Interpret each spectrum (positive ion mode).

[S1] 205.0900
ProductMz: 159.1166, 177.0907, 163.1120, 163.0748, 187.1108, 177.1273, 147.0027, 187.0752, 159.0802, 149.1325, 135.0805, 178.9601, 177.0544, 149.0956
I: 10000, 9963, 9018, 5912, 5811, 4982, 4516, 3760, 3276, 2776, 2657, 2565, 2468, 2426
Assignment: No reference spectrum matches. No formula scored well. Fragments with one fitting formula: 159.1166 C12H15+. Elutes at 1.8 min.

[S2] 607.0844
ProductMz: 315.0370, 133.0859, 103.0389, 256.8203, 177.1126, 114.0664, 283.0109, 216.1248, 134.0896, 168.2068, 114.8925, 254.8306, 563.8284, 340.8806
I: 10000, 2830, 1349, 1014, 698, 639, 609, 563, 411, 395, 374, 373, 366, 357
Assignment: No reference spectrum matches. No formula scored well. Fragments with one fitting formula: 133.0859 C6H13O3+, 114.0664 C4H8N3O+, 103.0389 C4H7O3+. Elutes at 2.4 min.

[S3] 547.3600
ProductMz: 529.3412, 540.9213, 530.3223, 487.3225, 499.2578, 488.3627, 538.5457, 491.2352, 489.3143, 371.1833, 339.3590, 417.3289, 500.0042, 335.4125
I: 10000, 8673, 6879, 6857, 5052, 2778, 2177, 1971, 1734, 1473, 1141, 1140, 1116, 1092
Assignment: Ion formula probably C30H52NaO7+. Elutes at 5.2 min.

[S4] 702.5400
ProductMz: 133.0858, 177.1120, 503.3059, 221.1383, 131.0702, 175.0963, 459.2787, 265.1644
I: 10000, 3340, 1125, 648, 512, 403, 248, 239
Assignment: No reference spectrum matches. Tentative formulas, best first: C37H78NNaO7P+ (score 0.11, explains 86%). Fragments with one fitting formula: 133.0858 C6H13O3+, 131.0702 C6H11O3+. Elutes at 7.2 min.

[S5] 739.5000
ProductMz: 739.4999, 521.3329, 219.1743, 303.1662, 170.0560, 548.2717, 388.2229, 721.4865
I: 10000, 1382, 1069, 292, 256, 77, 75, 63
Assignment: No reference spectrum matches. Tentative formulas, best first: C42H67N4O7+ (score 0.13, explains 93%). Fragments with one fitting formula: 170.0560 C6H8N3O3+. Elutes at 8.7 min.

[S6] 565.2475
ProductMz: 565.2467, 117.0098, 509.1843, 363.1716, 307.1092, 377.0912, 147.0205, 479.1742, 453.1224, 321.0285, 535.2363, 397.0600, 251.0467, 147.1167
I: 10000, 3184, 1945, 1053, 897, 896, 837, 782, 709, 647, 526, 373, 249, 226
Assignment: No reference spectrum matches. No formula scored well. Precursor loses CH2O to 535.2363, C4H8 to 509.1843. Fragments with one fitting formula: 147.1167 C11H15+. Elutes at 13.0 min.

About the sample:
Mass spectrometer: LTQ Velos ETD
Run type: pooled QC
Method: lipidomics LC-MS/MS positive mode
Title: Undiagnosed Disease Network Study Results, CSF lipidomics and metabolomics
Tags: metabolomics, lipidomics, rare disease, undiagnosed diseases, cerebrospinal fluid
